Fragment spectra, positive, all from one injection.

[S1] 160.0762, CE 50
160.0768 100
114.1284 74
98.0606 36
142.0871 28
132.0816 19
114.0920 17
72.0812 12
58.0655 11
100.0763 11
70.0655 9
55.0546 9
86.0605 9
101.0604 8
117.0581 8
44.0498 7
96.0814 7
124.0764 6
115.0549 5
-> C10H10NO+; most likely C10H9NO as [M+H]+. No structure assigned.

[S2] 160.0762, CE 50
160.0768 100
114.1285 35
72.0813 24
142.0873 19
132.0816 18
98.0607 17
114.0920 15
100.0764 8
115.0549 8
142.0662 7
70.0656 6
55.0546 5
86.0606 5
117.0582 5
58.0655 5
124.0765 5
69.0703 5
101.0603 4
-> C10H10NO+; most likely C10H9NO as [M+H]+. No structure assigned.

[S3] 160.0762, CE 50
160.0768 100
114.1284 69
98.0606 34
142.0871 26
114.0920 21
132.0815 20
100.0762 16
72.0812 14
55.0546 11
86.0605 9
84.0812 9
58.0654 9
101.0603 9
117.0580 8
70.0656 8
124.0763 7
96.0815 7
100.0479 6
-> C10H10NO+; most likely C10H9NO as [M+H]+. No structure assigned.

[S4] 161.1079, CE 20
161.1084 100 precursor
133.0657 3
133.1020 2
105.0705 2 C8H9+ loss of C2H4N2
55.0547 2 C4H7+ loss of C6H6N2
144.0817 2 C10H10N+ loss of NH3
133.0769 2 C8H9N2+ loss of C2H4
101.0604 1
143.0907 1
72.0450 1
115.0955 1
115.0550 1 C9H7+ loss of CH6N2
44.0498 1 C2H6N+ loss of C8H7N
117.0710 1 C9H9+ loss of CH4N2
119.0864 1 C9H11+ loss of CH2N2
71.0498 1
146.0851 1 C9H10N2+•
120.0815 1 C8H10N+ loss of C2H3N
-> C10H13N2+; most likely C10H12N2 as [M+H]+. No structure assigned. Estimated probability 0.78.
Ranked candidates for C10H12N2 [M+H]+: 0.15 tolazoline, c1ccc(CC2=NCCN2)cc1; 0.85 other

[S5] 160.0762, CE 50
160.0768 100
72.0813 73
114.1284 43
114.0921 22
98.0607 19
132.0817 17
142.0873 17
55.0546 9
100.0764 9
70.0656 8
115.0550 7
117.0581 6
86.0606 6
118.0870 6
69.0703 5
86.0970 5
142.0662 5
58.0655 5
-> C10H10NO+; most likely C10H9NO as [M+H]+. No structure assigned.

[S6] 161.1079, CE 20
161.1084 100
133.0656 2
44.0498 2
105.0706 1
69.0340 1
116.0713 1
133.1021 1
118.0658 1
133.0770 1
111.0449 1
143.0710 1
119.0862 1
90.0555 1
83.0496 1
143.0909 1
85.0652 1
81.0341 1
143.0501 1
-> Composition C10H13N2+; not identified further. A better scan would help confirm this.

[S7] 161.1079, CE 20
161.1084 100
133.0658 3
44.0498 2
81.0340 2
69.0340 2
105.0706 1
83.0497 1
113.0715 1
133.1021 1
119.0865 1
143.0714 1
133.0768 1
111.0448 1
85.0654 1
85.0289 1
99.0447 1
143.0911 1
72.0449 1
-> C10H13N2+; most likely C10H12N2 as [M+H]+. No structure assigned.

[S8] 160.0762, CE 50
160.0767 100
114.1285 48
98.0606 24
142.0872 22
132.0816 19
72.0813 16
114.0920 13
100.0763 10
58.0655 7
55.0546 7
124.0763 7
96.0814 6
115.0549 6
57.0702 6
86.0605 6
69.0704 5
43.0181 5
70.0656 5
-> C10H10NO+; most likely C10H9NO as [M+H]+. No structure assigned.

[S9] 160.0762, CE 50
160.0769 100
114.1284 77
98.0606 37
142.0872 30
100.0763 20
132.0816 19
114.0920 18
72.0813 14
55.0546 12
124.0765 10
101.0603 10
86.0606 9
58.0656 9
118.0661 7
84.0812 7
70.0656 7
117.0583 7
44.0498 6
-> C10H10NO+; most likely C10H9NO as [M+H]+. No structure assigned.

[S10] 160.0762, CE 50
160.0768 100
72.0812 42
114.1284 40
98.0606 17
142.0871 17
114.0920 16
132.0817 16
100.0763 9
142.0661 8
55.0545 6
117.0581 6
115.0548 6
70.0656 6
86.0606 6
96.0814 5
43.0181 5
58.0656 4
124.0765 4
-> C10H10NO+; most likely C10H9NO as [M+H]+. No structure assigned.

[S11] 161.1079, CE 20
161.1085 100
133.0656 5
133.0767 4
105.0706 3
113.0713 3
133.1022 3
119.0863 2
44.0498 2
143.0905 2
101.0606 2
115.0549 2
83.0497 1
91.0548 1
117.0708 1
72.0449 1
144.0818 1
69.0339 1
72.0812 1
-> C10H13N2+; most likely C10H12N2 as [M+H]+. No structure assigned.

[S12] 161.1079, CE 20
161.1084 100 precursor
133.0657 2
55.0546 2 C4H7+ loss of C6H6N2
115.0955 2
105.0706 1 C8H9+ loss of C2H4N2
71.0497 1
117.0704 1 C9H9+ loss of CH4N2
133.1019 1
143.0906 1
91.0548 1 C7H7+ loss of C3H6N2
144.0817 1 C10H10N+ loss of NH3
119.0863 1 C9H11+ loss of CH2N2
120.0815 1 C8H10N+ loss of C2H3N
44.0498 1 C2H6N+ loss of C8H7N
115.0552 1 C9H7+ loss of CH6N2
119.0908 1
72.0813 1 C4H10N+ loss of C6H3N
134.0976 1 C9H12N+ loss of HCN
-> Composition C10H13N2+; not identified further. Estimated probability 0.92.

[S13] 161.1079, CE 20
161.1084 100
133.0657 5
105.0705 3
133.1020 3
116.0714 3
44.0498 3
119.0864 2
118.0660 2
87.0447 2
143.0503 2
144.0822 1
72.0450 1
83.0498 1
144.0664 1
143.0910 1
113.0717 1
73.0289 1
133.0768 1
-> C10H13N2+; most likely C10H12N2 as [M+H]+. No structure assigned.

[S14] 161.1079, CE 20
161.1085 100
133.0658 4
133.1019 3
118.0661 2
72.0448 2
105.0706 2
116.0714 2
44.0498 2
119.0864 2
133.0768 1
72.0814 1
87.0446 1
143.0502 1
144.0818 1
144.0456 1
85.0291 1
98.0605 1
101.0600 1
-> C10H13N2+; most likely C10H12N2 as [M+H]+. No structure assigned.

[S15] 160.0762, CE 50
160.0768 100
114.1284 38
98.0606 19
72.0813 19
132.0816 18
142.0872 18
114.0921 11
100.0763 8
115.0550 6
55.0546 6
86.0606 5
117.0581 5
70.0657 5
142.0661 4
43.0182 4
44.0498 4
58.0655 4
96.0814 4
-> C10H10NO+; most likely C10H9NO as [M+H]+. No structure assigned.

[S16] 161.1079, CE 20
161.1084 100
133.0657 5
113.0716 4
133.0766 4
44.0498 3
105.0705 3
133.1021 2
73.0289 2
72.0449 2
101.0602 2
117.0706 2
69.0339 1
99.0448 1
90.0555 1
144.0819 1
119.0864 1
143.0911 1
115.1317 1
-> C10H13N2+; most likely C10H12N2 as [M+H]+. No structure assigned.

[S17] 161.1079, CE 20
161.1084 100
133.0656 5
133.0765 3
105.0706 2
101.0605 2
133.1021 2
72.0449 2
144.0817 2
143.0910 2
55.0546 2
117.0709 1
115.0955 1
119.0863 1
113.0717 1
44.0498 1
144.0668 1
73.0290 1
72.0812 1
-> C10H13N2+; most likely C10H12N2 as [M+H]+. No structure assigned.

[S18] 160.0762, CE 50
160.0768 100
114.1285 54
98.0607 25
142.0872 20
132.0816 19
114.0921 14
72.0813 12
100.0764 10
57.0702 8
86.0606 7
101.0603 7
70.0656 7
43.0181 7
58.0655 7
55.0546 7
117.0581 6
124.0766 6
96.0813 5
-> C10H10NO+; most likely C10H9NO as [M+H]+. No structure assigned.

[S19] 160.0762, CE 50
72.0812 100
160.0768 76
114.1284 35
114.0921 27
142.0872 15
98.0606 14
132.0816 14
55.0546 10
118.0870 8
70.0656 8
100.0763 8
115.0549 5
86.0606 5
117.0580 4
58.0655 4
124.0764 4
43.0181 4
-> C10H10NO+; most likely C10H9NO as [M+H]+. No structure assigned.

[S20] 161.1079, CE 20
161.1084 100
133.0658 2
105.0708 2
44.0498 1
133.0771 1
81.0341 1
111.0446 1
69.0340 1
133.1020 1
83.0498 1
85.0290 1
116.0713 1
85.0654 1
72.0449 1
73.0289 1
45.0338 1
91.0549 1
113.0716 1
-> C10H13N2+; most likely C10H12N2 as [M+H]+. No structure assigned.

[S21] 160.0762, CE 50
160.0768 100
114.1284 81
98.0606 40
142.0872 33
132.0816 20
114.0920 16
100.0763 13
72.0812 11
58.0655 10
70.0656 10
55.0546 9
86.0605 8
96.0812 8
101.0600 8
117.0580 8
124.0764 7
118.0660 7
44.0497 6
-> C10H10NO+; most likely C10H9NO as [M+H]+. No structure assigned.

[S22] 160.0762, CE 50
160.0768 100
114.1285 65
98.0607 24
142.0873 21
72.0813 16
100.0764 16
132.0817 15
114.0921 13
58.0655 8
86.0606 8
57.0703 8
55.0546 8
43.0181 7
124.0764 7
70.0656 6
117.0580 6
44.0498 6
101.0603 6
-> C10H10NO+; most likely C10H9NO as [M+H]+. No structure assigned.

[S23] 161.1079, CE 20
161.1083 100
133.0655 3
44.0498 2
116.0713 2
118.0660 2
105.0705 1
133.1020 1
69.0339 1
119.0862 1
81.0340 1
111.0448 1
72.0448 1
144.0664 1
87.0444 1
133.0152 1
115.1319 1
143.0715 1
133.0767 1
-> C10H13N2+; most likely C10H12N2 as [M+H]+. No structure assigned.

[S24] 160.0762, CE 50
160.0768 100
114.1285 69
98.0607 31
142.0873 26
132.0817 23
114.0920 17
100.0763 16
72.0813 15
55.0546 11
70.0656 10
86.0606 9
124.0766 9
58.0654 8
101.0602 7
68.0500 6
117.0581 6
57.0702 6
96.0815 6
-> C10H10NO+; most likely C10H9NO as [M+H]+. No structure assigned.

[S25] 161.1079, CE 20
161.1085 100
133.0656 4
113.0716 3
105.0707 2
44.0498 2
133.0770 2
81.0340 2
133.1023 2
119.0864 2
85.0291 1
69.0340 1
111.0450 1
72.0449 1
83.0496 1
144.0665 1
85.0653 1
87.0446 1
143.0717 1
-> C10H13N2+; most likely C10H12N2 as [M+H]+. No structure assigned.

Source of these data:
Instrument: Thermo Orbitrap Exploris 480
Study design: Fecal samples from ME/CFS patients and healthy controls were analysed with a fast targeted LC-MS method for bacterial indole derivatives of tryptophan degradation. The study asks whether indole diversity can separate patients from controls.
Material: feces
Extract: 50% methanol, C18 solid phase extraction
Clinical group: ME/CFS patient
Sample: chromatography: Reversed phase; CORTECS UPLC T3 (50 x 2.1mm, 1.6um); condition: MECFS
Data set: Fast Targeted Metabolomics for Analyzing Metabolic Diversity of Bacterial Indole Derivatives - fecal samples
